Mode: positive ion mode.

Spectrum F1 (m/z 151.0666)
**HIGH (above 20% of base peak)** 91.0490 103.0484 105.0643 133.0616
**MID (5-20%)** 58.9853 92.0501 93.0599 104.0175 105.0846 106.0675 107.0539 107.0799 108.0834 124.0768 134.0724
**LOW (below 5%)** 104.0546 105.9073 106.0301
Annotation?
Unassigned. Elutes at 3.5 min.

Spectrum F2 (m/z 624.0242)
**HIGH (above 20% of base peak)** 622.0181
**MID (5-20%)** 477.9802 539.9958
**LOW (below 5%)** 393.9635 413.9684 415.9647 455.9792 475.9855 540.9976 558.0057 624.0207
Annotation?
Likely inorganic or metal-containing ion. This scan alone may not settle the call. (p = 0.76). Elutes at 3.6 min.

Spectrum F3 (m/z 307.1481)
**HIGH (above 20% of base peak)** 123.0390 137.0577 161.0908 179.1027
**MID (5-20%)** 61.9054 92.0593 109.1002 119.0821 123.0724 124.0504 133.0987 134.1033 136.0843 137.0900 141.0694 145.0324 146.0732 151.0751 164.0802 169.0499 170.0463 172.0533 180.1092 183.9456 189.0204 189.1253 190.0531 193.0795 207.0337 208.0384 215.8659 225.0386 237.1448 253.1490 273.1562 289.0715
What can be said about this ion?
Ion formula probably C15H24NaO5+. This scan alone may not settle the call. (p = 0.67). Elutes at 3.6 min.
Peak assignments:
- 237.1448 C12H22NaO3+ loss of C3H2O2
- 179.1027 C9H16NaO2+
- 169.0499 C8H9O4+
- 151.0751 C9H11O2+
- 141.0694 C11H9+
- 137.0577 C6H10NaO2+
- 109.1002 C8H13+

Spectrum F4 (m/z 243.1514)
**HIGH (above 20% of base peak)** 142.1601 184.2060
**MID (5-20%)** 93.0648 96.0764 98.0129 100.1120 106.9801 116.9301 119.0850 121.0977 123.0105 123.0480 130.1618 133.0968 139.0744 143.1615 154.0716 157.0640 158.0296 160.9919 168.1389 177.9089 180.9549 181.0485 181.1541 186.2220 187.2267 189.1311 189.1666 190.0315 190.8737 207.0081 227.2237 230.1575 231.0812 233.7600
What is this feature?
Low-mass fragments fit 168.1389 C10H18NO+, 100.1120 C6H14N+. Elutes at 3.8 min.

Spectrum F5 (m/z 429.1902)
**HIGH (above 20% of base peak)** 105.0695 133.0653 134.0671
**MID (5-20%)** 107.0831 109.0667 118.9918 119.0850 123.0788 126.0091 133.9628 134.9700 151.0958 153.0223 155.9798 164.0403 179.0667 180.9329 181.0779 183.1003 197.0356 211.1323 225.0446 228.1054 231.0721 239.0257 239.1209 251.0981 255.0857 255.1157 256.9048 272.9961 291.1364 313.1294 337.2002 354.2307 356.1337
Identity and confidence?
Ion formula probably C24H29O7+. (p = 0.78). Elutes at 3.8 min.
Peak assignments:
- 313.1294 C15H21O7+
- 291.1364 C20H19O2+
- 255.0857 C12H15O6+
- 211.1323 C12H19O3+
- 183.1003 C10H15O3+
- 151.0958 C6H15O4+
- 133.0653 C9H9O+
- 123.0788 C8H11O+
- 119.0850 C9H11+
- 105.0695 C8H9+

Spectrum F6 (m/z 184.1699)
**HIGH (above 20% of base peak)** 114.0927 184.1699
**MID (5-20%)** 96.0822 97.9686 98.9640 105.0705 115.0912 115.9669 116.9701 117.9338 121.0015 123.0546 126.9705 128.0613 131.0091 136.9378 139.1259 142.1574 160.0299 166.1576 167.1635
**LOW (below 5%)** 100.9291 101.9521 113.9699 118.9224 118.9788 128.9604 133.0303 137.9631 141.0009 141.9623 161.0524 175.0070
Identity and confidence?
Ion C11H22NO+, likely [M+H]+ of C11H21NO; structure open. Elutes at 3.8 min.

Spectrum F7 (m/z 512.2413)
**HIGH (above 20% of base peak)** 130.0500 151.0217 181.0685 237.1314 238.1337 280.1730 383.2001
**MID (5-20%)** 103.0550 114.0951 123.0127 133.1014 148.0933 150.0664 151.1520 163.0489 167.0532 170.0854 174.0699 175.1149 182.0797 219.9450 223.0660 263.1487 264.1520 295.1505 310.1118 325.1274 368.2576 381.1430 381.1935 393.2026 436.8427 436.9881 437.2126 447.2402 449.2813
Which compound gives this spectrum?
Ion C24H38N3O7S+, likely [M+H]+ of C24H37N3O7S; structure open. Likely class: Carboxylic acids and derivatives. This scan alone may not settle the call. (p = 0.90). Elutes at 3.8 min.
Structure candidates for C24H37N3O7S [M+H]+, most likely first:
- CC(C)(C)c1cc(SCC(NC(=O)CCC(N)C(=O)O)C(=O)NCC(=O)O)cc(C(C)(C)C)c1O (in silico), p=20%
- not listed, p=80%
Peak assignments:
- 437.2126 C22H33N2O5S+ loss of C2H5NO2
- 383.2001 C19H31N2O4S+
- 381.1935 C17H33O7S+
- 368.2576 C21H38NO2S+
- 325.1274 C16H21O7+
- 310.1118 C15H20NO4S+
- 295.1505 C11H23N2O7+
- 264.1520 C14H22N3S+
- 263.1487 C12H23O6+
- 238.1337 C15H16N3+
- 182.0797 C9H12NO3+
- 181.0685 C10H13OS+
- 175.1149 C9H19OS+
- 174.0699 C6H12N3OS+
- 163.0489 C8H7N2O2+
- 151.0217 C8H7OS+
- 150.0664 C7H8N3O+
- 133.1014 C10H13+
- 130.0500 C5H8NO3+
- 103.0550 C8H7+

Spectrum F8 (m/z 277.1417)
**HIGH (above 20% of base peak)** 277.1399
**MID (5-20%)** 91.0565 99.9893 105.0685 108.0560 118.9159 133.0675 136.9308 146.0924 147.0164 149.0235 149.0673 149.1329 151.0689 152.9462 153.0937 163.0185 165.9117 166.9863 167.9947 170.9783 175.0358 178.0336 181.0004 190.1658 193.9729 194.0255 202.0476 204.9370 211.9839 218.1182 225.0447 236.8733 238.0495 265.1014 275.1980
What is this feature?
Ion formula probably C14H22NaO4+. Another ion of the same compound would help confirm this. Elutes at 4.0 min.

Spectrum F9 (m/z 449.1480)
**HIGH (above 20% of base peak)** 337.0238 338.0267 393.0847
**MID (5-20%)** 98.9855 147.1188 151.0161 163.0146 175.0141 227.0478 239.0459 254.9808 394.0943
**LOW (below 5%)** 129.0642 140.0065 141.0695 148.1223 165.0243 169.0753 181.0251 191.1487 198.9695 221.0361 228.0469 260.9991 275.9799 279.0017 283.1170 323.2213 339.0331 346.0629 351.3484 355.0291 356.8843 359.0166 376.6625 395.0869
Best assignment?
Ion formula probably C19H31O8P2+. This scan alone may not settle the call. (p = 0.71). Elutes at 4.1 min.
Structure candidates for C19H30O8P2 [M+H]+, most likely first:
- CC(C)(C)c1ccc(OP2(=O)OCC3(COP(=O)(O)OC3)CO2)c(C(C)(C)C)c1, p=32%
- not listed, p=68%
Peak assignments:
- 393.0847 C15H23O8P2+ loss of C4H8
- 337.0238 C11H15O8P2+
- 254.9808 C6H9O7P2+
- 239.0459 C11H12O4P+
- 175.0141 C6H8O4P+
- 163.0146 C5H8O4P+
- 141.0695 C11H9+

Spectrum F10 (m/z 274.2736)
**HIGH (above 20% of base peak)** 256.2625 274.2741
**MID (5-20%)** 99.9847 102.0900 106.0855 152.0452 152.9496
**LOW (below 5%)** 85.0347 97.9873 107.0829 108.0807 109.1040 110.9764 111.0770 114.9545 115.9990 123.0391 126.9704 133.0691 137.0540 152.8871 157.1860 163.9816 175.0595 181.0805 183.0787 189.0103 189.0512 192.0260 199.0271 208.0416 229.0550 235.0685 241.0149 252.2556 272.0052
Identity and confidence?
Composition C16H36NO2+; not identified further. Elutes at 4.1 min.

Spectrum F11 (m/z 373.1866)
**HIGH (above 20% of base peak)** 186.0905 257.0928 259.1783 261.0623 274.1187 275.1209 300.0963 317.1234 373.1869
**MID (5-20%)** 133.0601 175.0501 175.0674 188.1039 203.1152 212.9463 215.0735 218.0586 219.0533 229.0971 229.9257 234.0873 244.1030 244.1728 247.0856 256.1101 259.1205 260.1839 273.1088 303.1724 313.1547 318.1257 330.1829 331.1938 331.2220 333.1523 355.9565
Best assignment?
Likely calcium adduct ion: CaC15H31N3O5+. (p = 0.74). Elutes at 4.2 min.

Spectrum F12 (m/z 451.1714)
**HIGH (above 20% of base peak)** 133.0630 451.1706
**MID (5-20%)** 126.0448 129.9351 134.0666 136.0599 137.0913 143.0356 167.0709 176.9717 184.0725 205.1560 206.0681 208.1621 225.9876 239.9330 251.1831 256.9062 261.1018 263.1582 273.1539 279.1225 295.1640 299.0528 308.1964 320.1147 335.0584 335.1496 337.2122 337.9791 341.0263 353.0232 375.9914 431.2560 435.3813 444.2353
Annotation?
Composition C24H28NaO7+; not identified further. Another ion of the same compound would help confirm this. Elutes at 4.2 min.

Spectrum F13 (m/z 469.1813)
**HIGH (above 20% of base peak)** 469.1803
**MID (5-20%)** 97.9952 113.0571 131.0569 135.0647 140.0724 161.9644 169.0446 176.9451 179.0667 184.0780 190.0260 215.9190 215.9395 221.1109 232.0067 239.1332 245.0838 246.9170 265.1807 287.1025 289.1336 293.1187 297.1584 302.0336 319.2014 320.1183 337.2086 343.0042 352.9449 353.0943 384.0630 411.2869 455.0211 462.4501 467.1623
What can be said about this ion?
Ion formula probably C24H30NaO8+. This scan alone may not settle the call. Much of the strong signal is not assigned to this ion. Elutes at 4.2 min.

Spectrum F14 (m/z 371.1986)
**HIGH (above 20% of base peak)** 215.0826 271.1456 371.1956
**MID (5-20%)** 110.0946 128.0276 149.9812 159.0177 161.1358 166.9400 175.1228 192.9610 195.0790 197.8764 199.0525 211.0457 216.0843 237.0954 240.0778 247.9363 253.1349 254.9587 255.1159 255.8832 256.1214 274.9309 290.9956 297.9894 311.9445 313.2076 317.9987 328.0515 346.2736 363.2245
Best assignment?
Ion formula probably C21H27N2O4+. This scan alone may not settle the call. (p = 0.79). Elutes at 4.2 min.
Peak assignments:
- 371.1956 C21H27N2O4+ (precursor)
- 271.1456 C16H19N2O2+
- 255.1159 C20H15+
- 253.1349 C16H17N2O+
- 215.0826 C12H11N2O2+
- 195.0790 C14H11O+
- 175.1228 C11H15N2+

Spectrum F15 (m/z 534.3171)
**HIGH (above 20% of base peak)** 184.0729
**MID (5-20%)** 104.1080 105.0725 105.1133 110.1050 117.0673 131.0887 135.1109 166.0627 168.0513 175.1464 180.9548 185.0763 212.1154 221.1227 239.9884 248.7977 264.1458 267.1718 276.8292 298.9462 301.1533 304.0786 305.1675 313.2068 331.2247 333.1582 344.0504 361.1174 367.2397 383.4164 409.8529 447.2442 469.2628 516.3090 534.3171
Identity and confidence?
Tentatively the lipid PC 18:2 (C26H48NO8P, [M+H]+). (p = 0.65). Elutes at 4.4 min.
Peak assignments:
- 534.3171 C26H49NO8P+ (precursor)
- 516.3090 C26H47NO7P+ loss of H2O
- 367.2397 C21H36O3P+
- 301.1533 C15H26O4P+
- 239.9884 C5H7NO8P+
- 175.1464 C13H19+
- 166.0627 C5H13NO3P+
- 104.1080 C5H14NO+

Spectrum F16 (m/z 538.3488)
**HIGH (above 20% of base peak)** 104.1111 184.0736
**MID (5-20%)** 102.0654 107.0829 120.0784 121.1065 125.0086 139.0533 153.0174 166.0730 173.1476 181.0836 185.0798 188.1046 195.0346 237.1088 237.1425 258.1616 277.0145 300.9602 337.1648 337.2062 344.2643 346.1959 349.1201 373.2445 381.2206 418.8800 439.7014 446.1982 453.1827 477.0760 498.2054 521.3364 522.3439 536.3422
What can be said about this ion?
Ion C26H53NO8P+, likely [M+H]+ of C26H52NO8P; structure open. Elutes at 4.5 min.

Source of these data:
Organism or sample type: Homo sapiens
MS platform: maXis
Method: organic extract, maXis
Material: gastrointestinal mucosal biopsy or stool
Study: Human dataset
